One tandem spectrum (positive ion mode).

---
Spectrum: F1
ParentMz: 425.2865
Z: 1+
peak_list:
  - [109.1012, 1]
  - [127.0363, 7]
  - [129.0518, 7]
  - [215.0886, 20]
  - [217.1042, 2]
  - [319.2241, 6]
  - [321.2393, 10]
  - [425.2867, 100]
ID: C22H42NaO6+; most likely C22H42O6 as [M+Na]+. No structure assigned. RT 992 s.
Peak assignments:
  127.0363 C4H8NaO3+
  129.0518 C4H10NaO3+
  215.0886 C8H16NaO5+
  217.1042 C8H18NaO5+
  319.2241 C18H32NaO3+
  321.2393 C18H34NaO3+
  425.2867 precursor
Structure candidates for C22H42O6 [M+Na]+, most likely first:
  10% CC(C)CC(C)(C#CC(C)(CC(C)C)OCCOCCO)OCCOCCO
  90% something else

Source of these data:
Instrument: Q Exactive
Study design: Marine mesocosm experiment with a phytoplankton bloom, sampling dissolved organic matter, total organic matter, sea surface microlayer and filters over about six weeks. Runs are dated daily, so the design is a time course across sample types.
Run type: blank
Data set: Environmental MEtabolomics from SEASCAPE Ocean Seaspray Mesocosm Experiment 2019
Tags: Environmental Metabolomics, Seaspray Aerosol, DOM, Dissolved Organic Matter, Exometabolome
